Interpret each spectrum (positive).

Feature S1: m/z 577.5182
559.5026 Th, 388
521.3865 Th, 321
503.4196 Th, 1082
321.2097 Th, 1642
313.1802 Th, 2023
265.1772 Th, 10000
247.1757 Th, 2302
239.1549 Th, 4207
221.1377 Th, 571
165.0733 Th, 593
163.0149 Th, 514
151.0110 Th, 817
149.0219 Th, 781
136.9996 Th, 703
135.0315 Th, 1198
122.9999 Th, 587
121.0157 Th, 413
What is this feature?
The ion is C37H69O4+. A better scan would help confirm this. Much of the strong signal is not assigned to this ion. RT 28.4 min.

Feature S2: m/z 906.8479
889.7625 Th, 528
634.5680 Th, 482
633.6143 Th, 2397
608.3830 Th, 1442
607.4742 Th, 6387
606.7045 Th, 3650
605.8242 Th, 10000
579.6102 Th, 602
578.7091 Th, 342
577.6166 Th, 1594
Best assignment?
Best ion formula, uncertain: C57H112NO6+. RT 28.8 min.

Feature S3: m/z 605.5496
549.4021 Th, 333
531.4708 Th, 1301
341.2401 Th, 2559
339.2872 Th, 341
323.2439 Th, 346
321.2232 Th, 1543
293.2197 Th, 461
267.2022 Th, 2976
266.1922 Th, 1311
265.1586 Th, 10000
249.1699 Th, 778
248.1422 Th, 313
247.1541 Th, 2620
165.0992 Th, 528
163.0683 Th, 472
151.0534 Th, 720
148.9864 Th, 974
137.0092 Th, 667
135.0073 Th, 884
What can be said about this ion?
Best ion formula, uncertain: C39H73O4+. RT 28.4 min.

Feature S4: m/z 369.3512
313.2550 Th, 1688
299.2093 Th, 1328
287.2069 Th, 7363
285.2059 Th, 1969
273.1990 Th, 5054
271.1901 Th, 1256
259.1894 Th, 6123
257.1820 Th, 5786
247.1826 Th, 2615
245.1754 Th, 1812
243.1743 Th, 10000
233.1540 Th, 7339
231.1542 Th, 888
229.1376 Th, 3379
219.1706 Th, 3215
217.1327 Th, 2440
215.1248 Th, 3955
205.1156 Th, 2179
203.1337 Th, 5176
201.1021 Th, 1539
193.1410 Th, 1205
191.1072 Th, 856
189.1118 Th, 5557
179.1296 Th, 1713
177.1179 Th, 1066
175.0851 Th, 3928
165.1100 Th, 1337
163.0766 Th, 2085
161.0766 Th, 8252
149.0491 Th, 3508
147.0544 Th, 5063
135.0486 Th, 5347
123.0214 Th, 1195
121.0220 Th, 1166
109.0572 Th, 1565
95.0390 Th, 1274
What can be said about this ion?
The ion is C27H45+. A better scan would help confirm this. Much of the strong signal is not assigned to this ion. RT 28.6 min.

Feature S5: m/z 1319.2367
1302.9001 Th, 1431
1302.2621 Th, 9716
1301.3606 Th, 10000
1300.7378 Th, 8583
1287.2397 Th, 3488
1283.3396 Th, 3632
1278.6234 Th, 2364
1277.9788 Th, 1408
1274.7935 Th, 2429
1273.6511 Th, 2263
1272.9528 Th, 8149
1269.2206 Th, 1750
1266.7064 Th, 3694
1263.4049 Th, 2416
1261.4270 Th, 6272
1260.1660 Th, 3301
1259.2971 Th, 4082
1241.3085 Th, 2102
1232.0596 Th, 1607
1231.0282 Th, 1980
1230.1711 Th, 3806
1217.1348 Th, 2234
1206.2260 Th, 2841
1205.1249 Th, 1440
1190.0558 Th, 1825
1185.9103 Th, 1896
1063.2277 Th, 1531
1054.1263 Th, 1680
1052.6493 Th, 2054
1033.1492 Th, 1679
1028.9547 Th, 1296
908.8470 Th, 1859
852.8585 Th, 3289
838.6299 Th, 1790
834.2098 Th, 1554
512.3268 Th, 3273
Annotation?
Best ion formula, uncertain: C90H160NO4+. This ion alone may not settle the call. RT 28.7 min.

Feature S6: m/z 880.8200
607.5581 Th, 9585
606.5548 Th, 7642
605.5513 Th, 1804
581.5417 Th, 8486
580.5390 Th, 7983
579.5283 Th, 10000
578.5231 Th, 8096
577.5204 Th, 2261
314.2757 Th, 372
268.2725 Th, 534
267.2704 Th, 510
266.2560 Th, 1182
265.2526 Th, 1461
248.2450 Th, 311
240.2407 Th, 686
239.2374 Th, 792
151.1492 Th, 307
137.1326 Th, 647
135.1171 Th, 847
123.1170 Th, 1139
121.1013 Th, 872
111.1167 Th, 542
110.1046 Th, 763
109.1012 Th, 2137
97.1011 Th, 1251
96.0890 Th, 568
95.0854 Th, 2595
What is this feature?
The ion is C55H108NO6+. What was isolated is the M+2 isotope of that ion. RT 28.5 min.

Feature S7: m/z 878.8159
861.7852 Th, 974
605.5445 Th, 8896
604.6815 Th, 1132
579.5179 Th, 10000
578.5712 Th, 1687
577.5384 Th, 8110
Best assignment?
The ion is C55H108NO6+. A better scan would help confirm this. RT 28.6 min.

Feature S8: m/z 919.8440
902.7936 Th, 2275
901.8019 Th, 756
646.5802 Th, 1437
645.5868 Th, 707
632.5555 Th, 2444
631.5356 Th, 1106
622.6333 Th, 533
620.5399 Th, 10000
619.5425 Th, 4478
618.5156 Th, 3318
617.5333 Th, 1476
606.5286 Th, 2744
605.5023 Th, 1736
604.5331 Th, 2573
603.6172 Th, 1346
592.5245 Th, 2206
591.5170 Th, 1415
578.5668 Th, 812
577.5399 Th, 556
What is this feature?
Best ion formula, uncertain: C57H111N2O6+. This ion alone may not settle the call. RT 28.5 min.

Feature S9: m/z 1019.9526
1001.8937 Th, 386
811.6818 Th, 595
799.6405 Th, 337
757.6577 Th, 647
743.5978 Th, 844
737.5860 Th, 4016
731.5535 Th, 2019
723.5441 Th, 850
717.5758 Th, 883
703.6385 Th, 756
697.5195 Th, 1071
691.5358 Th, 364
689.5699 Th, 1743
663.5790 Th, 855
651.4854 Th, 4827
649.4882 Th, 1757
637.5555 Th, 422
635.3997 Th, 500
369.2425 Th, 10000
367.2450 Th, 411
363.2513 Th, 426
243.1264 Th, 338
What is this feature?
Best ion formula, uncertain: C72H123O2+. A better scan would help confirm this. Much of the strong signal is not assigned to this ion. RT 28.7 min.

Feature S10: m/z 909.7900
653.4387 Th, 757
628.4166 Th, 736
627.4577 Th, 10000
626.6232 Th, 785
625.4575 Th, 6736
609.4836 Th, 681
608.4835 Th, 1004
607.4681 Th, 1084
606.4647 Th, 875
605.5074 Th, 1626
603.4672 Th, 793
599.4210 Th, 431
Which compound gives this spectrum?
The ion is C57H106NaO6+. A better scan would help confirm this. RT 28.4 min.

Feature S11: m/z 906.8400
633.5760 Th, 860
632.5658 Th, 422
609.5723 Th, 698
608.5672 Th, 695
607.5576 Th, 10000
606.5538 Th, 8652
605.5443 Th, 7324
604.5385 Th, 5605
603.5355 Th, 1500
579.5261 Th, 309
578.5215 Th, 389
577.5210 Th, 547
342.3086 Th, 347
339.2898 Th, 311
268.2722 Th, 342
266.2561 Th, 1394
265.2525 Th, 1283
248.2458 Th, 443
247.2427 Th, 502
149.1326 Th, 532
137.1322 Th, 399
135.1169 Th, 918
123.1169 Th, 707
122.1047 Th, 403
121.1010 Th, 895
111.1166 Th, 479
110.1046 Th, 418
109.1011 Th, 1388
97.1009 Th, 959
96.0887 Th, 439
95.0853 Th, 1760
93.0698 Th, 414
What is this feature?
Best ion formula, uncertain: C57H110NO6+. What was isolated is the M+2 isotope of that ion. RT 28.5 min.

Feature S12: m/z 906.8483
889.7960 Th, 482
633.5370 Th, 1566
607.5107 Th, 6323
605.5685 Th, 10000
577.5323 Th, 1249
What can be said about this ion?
Best ion formula, uncertain: C57H112NO6+. A better scan would help confirm this. RT 28.9 min.

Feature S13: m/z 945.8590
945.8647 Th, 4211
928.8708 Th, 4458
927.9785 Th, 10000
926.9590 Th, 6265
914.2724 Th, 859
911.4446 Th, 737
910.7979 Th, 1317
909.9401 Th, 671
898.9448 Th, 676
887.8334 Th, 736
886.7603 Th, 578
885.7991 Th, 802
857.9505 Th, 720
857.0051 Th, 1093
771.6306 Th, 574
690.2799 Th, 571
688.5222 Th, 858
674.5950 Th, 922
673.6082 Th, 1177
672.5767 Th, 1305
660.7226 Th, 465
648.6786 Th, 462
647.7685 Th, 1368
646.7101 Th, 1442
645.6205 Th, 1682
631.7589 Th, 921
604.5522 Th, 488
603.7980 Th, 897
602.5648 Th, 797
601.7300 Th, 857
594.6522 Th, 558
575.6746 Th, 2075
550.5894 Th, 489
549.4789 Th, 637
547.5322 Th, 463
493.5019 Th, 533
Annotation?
Best ion formula, uncertain: C59H113N2O6+. This ion alone may not settle the call. Much of the strong signal is not assigned to this ion. RT 28.4 min.

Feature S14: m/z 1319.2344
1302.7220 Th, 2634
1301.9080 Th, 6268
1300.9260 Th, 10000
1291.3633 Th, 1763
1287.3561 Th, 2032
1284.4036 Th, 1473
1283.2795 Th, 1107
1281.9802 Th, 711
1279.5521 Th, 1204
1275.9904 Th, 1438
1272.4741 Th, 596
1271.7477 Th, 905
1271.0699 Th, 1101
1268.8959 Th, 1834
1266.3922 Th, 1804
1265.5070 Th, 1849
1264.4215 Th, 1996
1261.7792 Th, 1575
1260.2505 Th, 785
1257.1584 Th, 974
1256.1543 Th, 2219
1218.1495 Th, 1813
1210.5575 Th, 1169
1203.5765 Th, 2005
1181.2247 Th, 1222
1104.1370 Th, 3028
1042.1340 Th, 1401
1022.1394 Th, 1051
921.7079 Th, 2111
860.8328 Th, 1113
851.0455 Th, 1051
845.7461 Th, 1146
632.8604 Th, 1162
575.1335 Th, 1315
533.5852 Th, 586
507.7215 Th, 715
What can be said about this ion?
Best ion formula, uncertain: C90H160NO4+. This ion alone may not settle the call. RT 28.8 min.

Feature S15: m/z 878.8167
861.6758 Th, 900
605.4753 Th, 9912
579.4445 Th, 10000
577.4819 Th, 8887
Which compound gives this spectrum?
The ion is C55H108NO6+. A better scan would help confirm this. Much of the strong signal is not assigned to this ion. RT 28.5 min.

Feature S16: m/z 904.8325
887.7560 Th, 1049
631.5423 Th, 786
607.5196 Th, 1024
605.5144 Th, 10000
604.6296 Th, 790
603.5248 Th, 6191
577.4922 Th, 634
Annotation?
The ion is C57H110NO6+. Likely class: Glycerolipids. A better scan would help confirm this. RT 28.7 min.
Peaks:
  605.5144 C38H69O5+
  603.5248 C38H69NO4+•

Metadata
Organism or sample type: Homo sapiens
Mass spectrometer: LTQ Velos ETD
Sample: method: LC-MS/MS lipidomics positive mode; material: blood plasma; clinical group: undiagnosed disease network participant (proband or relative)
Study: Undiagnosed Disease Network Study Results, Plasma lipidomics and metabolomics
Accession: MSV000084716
